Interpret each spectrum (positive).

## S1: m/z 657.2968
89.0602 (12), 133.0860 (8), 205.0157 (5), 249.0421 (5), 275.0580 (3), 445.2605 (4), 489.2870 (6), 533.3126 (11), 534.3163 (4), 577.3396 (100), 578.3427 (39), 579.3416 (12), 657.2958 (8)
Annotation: Neutral losses: SO3 to 577.3396. Fragments with one fitting formula: 133.0860 C6H13O3+, 89.0602 C4H9O2+. Eluted at 6.1 min.

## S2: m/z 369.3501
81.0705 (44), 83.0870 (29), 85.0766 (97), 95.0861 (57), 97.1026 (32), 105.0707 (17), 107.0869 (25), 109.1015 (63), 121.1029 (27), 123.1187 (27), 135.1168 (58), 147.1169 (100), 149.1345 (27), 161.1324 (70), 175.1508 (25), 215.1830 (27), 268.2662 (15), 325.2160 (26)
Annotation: Fragments with one fitting formula: 161.1324 C12H17+, 147.1169 C11H15+, 135.1168 C10H15+, 109.1015 C8H13+, 105.0707 C8H9+, 95.0861 C7H11+, 85.0766 C4H9N2+, 81.0705 C6H9+. Eluted at 7.4 min.

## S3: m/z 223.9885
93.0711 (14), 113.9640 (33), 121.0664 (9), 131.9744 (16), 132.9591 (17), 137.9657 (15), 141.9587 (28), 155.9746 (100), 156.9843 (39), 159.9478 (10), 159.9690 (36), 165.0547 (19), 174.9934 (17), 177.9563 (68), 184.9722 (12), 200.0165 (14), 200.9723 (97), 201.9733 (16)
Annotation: Reads as inorganic or metal-containing ion. Estimated probability 0.80. Eluted at 9.0 min.

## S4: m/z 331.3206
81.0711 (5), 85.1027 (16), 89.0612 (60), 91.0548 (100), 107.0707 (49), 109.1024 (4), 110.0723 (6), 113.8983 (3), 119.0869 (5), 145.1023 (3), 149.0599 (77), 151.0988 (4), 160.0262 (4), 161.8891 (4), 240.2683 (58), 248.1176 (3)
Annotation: Composition C20H43O3+; not identified further. Possibly formed in the source. Eluted at 6.5 min.

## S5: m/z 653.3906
87.0446 (4), 529.4067 (18, C28H58NaO7+), 530.4100 (4), 573.4335 (100, C30H62NaO8+ (SO3 lost)), 574.4365 (39), 575.4418 (6)
Annotation: [M+Na]+ of C30H62O11S; probably CCCCCCCCCCCCCCCCOCCOCCOCCOCCOCCOCCOCCOS(=O)(=O)O or a near isomer. Estimated probability 0.72. Eluted at 6.8 min.
Possible structures for C30H62O11S [M+Na]+ (probability): CCCCCCCCCCCCCCCCOCCOCCOCCOCCOCCOCCOCCOS(=O)(=O)O: 0.72 | something else: 0.28

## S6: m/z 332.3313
80.9485 (3), 90.9771 (2), 91.0547 (45, C7H7+), 92.0581 (4), 119.0858 (4, C9H11+), 128.9535 (2), 240.2684 (25, C16H34N+ (C7H8 lost)), 241.2719 (6), 332.3310 (100, C23H42N+ (precursor))
Annotation: [M]+ of C23H42N; probably Benzyl-dimethyl-tetradecylammonium, CCCCCCCCCCCCCC[N+](C)(C)Cc1ccccc1 or a near isomer. Likely class: Benzene and substituted derivatives. Estimated probability 0.83. Eluted at 7.7 min.
Possible structures for C23H42N [M]+ (probability): Benzyl-dimethyl-tetradecylammonium, CCCCCCCCCCCCCC[N+](C)(C)Cc1ccccc1: 0.46 | something else: 0.54

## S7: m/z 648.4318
85.0772 (6), 85.1019 (21, C6H13+), 87.0453 (6), 89.0603 (100, C4H9O2+), 97.1019 (8, C7H13+), 111.0928 (6), 112.0881 (6), 117.0914 (23, C6H13O2+), 128.1197 (12), 133.0860 (55, C6H13O3+), 177.1144 (12, C11H15NO+•), 313.3130 (6), 441.3578 (25), 442.3645 (6), 485.3786 (36), 551.4524 (26, C30H63O8+ (H3NO3S lost)), 552.4672 (12), 568.4826 (5)
Annotation: Ion C30H66NO11S+, likely [M+NH4]+ of C30H62O11S; structure open. Estimated probability 0.75. Eluted at 6.9 min.
Possible structures for C30H62O11S [M+NH4]+ (probability): CCCCCCCCCCCCCCCCOCCOCCOCCOCCOCCOCCOCCOS(=O)(=O)O: 0.50 | something else: 0.50

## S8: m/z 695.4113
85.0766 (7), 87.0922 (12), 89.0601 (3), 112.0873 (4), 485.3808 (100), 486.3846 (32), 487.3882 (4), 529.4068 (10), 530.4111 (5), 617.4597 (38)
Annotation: Fragments with one fitting formula: 87.0922 C4H11N2+, 85.0766 C4H9N2+. Eluted at 6.7 min.

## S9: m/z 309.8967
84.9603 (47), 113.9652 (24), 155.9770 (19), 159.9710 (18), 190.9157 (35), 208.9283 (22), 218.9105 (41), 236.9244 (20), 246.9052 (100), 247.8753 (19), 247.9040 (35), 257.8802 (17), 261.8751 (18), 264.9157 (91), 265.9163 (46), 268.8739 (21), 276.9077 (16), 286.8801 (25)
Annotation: Reads as inorganic or metal-containing ion. Estimated probability 0.80. Eluted at 7.9 min.

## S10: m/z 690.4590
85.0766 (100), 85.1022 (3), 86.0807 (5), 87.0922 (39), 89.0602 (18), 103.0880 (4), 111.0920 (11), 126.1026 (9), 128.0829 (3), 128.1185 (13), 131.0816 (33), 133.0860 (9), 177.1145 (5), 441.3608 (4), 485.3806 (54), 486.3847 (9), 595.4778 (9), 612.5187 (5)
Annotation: Fragments with one fitting formula: 133.0860 C6H13O3+, 131.0816 C5H11N2O2+, 128.1185 C6H14N3+, 126.1026 C6H12N3+, 111.0920 C6H11N2+, 89.0602 C4H9O2+, 87.0922 C4H11N2+, 85.0766 C4H9N2+. Eluted at 6.6 min.

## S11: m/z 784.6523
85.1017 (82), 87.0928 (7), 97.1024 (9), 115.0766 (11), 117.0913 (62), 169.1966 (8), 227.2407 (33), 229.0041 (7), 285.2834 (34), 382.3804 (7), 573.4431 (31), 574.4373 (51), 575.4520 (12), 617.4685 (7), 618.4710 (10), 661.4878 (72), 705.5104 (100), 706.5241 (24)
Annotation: Fragments with one fitting formula: 117.0913 C6H13O2+, 85.1017 C6H13+. Eluted at 6.9 min.

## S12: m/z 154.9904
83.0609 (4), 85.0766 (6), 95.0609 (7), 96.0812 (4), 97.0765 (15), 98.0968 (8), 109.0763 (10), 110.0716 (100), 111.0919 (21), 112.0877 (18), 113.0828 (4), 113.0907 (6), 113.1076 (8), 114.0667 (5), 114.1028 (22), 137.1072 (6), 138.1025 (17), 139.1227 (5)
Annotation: No confident match or formula. Eluted at 7.3 min.

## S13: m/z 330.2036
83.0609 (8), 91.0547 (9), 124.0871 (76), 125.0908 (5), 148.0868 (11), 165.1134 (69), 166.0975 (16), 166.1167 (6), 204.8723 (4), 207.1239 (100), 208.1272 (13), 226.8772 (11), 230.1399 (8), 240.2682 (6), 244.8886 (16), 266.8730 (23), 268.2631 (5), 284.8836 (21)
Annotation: Fragments with one fitting formula: 166.0975 C8H12N3O+, 124.0871 C6H10N3+, 91.0547 C7H7+, 83.0609 C4H7N2+. Ranked ion formulas (unconfirmed): C16H24N7O+ 0.14. Eluted at 7.8 min.

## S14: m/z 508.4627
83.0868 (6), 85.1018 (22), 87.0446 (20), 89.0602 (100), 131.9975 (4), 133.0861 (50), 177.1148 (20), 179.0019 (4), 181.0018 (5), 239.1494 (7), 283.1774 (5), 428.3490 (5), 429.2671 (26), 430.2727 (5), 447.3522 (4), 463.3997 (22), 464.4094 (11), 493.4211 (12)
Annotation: Fragments with one fitting formula: 133.0861 C6H13O3+, 89.0602 C4H9O2+, 87.0446 C4H7O2+, 85.1018 C6H13+. Eluted at 6.7 min.

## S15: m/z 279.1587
91.0557 (3), 117.0715 (3), 149.0233 (100, C8H5O3+), 150.0270 (11), 233.1358 (4)
Annotation: Ion C16H23O4+, likely [M+H]+ of C16H22O4; structure open. Estimated probability 1.00. Eluted at 7.5 min.
Possible structures for C16H22O4 [M+H]+ (probability): Dibutyl phthalate, CCCCOC(=O)c1ccccc1C(=O)OCCCC: 0.30 | Diisobutyl phthalate, CC(C)COC(=O)c1ccccc1C(=O)OCC(C)C: 0.11 | something else: 0.59

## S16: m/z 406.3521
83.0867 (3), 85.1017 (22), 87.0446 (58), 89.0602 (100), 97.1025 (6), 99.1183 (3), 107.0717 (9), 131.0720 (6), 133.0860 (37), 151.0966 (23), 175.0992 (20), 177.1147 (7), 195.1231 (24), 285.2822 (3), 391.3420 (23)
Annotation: Ranked ion formulas (unconfirmed): C22H48NO5+ 0.75. The first would be C22H44O5 as [M+NH4]+. Under C22H48NO5+: fragments: 195.1231 C8H19O5+, 151.0966 C6H15O4+, 87.0446 C4H7O2+, 85.1017 C6H13+. Eluted at 6.5 min.

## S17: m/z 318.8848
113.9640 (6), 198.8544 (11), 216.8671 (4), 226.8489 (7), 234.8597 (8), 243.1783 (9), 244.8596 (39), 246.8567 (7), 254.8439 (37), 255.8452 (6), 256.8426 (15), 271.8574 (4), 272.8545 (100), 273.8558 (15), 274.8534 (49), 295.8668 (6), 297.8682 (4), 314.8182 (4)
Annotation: Reads as inorganic or metal-containing ion. Estimated probability 0.80. Eluted at 7.8 min.

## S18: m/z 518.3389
89.0602 (22), 110.0727 (4), 133.0861 (12), 195.1237 (4), 251.0465 (50, C12H12O4P+), 307.1092 (52, C16H20O4P+), 308.1118 (12), 363.1716 (100, C20H28O4P+), 364.1749 (30), 365.1848 (4), 397.3282 (16), 419.2344 (53, C24H36O4P+ (C6H13N lost)), 419.3803 (5), 420.2381 (16), 420.3840 (10), 421.3865 (6), 475.2967 (17, C28H44O4P+ (C2H5N lost)), 476.3086 (6)
Annotation: Tentative composition C30H49NO4P+. Estimated probability 0.70. Eluted at 6.6 min.

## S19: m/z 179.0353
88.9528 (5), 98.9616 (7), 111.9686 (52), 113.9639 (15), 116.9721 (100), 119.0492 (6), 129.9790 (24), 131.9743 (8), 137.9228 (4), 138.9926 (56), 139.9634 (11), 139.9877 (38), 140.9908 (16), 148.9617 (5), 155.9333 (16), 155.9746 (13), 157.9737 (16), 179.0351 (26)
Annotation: Reads as inorganic or metal-containing ion. Estimated probability 0.80. Eluted at 7.8 min.

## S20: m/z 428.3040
85.1017 (6, C6H13+), 89.0602 (32, C4H9O2+), 107.0706 (100, C4H11O3+), 108.0740 (5), 187.0273 (4), 331.3203 (18, C20H43O3+ (H3NO3S lost)), 332.3235 (6)
Annotation: [M+NH4]+ of C20H42O6S; probably 2-(2-hexadecoxyethoxy)ethyl hydrogen sulfate, CCCCCCCCCCCCCCCCOCCOCCOS(=O)(=O)O or a near isomer. Likely class: Organic sulfuric acids and derivatives. Estimated probability 0.72. Eluted at 6.5 min.
Possible structures for C20H42O6S [M+NH4]+ (probability): 2-(2-hexadecoxyethoxy)ethyl hydrogen sulfate, CCCCCCCCCCCCCCCCOCCOCCOS(=O)(=O)O: 0.72 | something else: 0.28

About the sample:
Acquired on: Q Exactive
Run type: blank
Title: MS Group 4 Person 4.1 through 4.4
